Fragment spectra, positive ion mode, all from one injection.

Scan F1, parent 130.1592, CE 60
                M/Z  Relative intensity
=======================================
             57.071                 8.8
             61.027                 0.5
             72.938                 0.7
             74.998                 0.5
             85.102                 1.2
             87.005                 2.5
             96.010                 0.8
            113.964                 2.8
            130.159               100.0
Best ion formula, uncertain: C8H20N+. Elutes at 9.3 min.
Annotated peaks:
- 57.071 C4H9+ (loss of C4H11N)
- 85.102 C6H13+ (loss of C2H7N)
- 130.159 precursor

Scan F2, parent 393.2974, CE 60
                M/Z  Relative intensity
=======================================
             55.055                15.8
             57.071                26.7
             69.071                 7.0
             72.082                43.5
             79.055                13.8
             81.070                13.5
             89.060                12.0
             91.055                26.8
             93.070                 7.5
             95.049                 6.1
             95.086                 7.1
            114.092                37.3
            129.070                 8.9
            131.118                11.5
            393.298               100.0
Ion C22H42NaO4+, likely [M+Na]+ of C22H42O4; structure open. This scan alone may not settle the call. Elutes at 9.3 min.
Annotated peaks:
- 55.055 C4H7+
- 57.071 C4H9+
- 69.071 C5H9+
- 79.055 C6H7+
- 81.070 C6H9+
- 91.055 C7H7+
- 93.070 C7H9+
- 95.049 C6H7O+
- 95.086 C7H11+
- 129.070 C10H9+
- 393.298 precursor

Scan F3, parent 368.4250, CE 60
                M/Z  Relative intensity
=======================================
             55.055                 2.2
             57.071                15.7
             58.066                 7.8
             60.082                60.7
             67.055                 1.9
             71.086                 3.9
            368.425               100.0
[M]+ of C25H54N; a weak lead is docosyl(trimethyl)azanium, CCCCCCCCCCCCCCCCCCCCCC[N+](C)(C)C or something close to it. Likely class: Organonitrogen compounds. Elutes at 9.4 min.
Possible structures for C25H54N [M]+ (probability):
- docosyl(trimethyl)azanium, CCCCCCCCCCCCCCCCCCCCCC[N+](C)(C)C 0.45
- none of these 0.55
Annotated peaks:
- 57.071 C4H9+
- 58.066 C3H8N+
- 60.082 C3H10N+
- 71.086 C5H11+
- 368.425 precursor

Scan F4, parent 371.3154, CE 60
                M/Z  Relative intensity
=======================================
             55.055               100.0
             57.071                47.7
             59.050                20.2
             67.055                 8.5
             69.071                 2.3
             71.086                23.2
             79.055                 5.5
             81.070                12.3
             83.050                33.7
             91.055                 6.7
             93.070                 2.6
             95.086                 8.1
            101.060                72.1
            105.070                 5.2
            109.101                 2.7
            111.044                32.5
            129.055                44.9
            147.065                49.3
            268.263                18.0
[M+H]+ of C22H42O4; best candidate, uncertain: Di(2-ethylhexyl) adipate, CCCCC(CC)COC(=O)CCCCC(=O)OCC(CC)CCCC. Likely class: Fatty Acyls. Elutes at 9.4 min.
Possible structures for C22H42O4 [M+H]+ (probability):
- Di(2-ethylhexyl) adipate, CCCCC(CC)COC(=O)CCCCC(=O)OCC(CC)CCCC 0.55
- none of these 0.45
Annotated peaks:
- 55.055 C4H7+
- 57.071 C4H9+
- 59.050 C3H7O+
- 67.055 C5H7+
- 71.086 C5H11+
- 79.055 C6H7+
- 81.070 C6H9+
- 83.050 C5H7O+
- 91.055 C7H7+
- 95.086 C7H11+
- 101.060 C5H9O2+
- 105.070 C8H9+
- 111.044 C6H7O2+
- 129.055 C6H9O3+
- 147.065 C6H11O4+

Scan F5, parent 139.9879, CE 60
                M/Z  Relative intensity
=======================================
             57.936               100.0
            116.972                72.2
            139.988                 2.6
Reads as inorganic or metal-containing ion. Elutes at 9.4 min.

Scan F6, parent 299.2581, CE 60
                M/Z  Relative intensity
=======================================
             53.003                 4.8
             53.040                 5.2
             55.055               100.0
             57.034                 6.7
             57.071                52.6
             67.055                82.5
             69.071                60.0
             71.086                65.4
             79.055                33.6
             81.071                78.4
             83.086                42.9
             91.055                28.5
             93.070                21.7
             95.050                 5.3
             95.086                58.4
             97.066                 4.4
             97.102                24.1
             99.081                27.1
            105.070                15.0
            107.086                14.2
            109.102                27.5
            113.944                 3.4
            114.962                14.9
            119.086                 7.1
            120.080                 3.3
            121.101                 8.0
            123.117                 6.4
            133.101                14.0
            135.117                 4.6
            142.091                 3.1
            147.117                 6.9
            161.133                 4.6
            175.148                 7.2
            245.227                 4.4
Ion C18H35O3+, likely [M+H]+ of C18H34O3; structure open. Likely class: Fatty Acyls. Elutes at 9.4 min.
Possible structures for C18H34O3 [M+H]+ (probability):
- 9-Oxooctadecanoic acid, CCCCCCCCCC(=O)CCCCCCCC(=O)O 0.30
- 10-Oxooctadecanoic acid, CCCCCCCCC(=O)CCCCCCCCC(=O)O 0.05
- FA 18:1+1O, CCCCCCCCC1OC1CCCCCCCC(=O)O 0.04
- none of these 0.61
Annotated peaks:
- 53.003 C3HO+
- 53.040 C4H5+
- 55.055 C4H7+
- 57.034 C3H5O+
- 57.071 C4H9+
- 67.055 C5H7+
- 69.071 C5H9+
- 71.086 C5H11+
- 79.055 C6H7+
- 81.071 C6H9+
- 83.086 C6H11+
- 91.055 C7H7+
- 93.070 C7H9+
- 95.050 C6H7O+
- 95.086 C7H11+
- 97.066 C6H9O+
- 97.102 C7H13+
- 99.081 C6H11O+
- 105.070 C8H9+ (loss of C10H26O3)
- 107.086 C8H11+ (loss of C10H24O3)
- 109.102 C8H13+ (loss of C10H22O3)
- 119.086 C9H11+ (loss of C9H24O3)
- 121.101 C9H13+ (loss of C9H22O3)
- 123.117 C9H15+ (loss of C9H20O3)
- 133.101 C10H13+ (loss of C8H22O3)
- 135.117 C10H15+ (loss of C8H20O3)
- 147.117 C11H15+ (loss of C7H20O3)
- 161.133 C12H17+ (loss of C6H18O3)
- 245.227 C18H29+ (loss of 3 H2O)

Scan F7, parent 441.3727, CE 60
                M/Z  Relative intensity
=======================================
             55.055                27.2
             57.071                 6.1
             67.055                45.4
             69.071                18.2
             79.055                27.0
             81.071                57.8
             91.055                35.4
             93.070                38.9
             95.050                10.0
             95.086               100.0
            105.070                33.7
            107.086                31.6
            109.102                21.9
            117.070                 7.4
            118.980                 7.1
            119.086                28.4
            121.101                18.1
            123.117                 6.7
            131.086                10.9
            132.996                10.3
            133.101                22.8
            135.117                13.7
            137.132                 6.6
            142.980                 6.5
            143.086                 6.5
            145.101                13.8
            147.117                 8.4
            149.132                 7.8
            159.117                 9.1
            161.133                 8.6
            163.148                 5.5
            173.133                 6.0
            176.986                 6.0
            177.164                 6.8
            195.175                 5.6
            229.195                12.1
Ion C30H49O2+, likely [M+H]+ of C30H48O2; structure open. Likely class: Prenol lipids. Elutes at 9.4 min.
Possible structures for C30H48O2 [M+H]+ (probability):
- Soyaspongenol C, CC1(C)C=CC2(C)CCC3(C)C(=CCC4C5(C)CCC(O)C(C)(CO)C5CCC43C)C2C1 0.08
- betulone, C=C(C)C1CCC2(CO)CCC3(C)C(CCC4C5(C)CCC(=O)C(C)(C)C5CCC43C)C12 0.08
- allobetulone, CC1(C)CCC23CCC4(C)C(CCC5C6(C)CCC(=O)C(C)(C)C6CCC54C)C2C1OC3 0.06
- none of these 0.78
Annotated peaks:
- 55.055 C4H7+
- 57.071 C4H9+
- 67.055 C5H7+
- 69.071 C5H9+
- 79.055 C6H7+
- 81.071 C6H9+
- 91.055 C7H7+
- 93.070 C7H9+
- 95.050 C6H7O+
- 95.086 C7H11+
- 105.070 C8H9+
- 107.086 C8H11+
- 109.102 C8H13+
- 117.070 C9H9+
- 119.086 C9H11+
- 121.101 C9H13+
- 123.117 C9H15+
- 131.086 C10H11+
- 133.101 C10H13+
- 135.117 C10H15+
- 137.132 C10H17+
- 143.086 C11H11+
- 145.101 C11H13+
- 147.117 C11H15+
- 149.132 C11H17+
- 159.117 C12H15+
- 161.133 C12H17+
- 163.148 C12H19+
- 173.133 C13H17+
- 177.164 C13H21+
- 195.175 C13H23O+

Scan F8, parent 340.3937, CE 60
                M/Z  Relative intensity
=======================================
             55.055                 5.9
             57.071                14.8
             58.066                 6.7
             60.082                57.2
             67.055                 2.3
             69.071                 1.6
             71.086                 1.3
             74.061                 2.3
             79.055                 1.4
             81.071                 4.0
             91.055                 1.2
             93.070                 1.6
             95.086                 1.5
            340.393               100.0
Ion C23H50N+, likely [M]+ of C23H50N; structure open. Likely class: Organonitrogen compounds. Elutes at 9.5 min.
Possible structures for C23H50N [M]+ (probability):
- Eicosyltrimethylammonium, CCCCCCCCCCCCCCCCCCCC[N+](C)(C)C 0.30
- CC(C)CCCC(C)CCCC(C)CCCC(C)CC[N+](C)(C)C 0.04
- none of these 0.66
Annotated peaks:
- 55.055 C4H7+
- 57.071 C4H9+
- 58.066 C3H8N+
- 60.082 C3H10N+
- 340.393 precursor

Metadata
Organism or sample type: Rattus norvegicus
MS platform: Thermo Q Exactive Orbitrap
Time: 2 weeks
Health: CCl4-induced liver fibrosis
Treatment: Rhododendron molle extract
Material: feces
Dose: 0.07875 g/kg body weight
Sample: sample source: RM
Project: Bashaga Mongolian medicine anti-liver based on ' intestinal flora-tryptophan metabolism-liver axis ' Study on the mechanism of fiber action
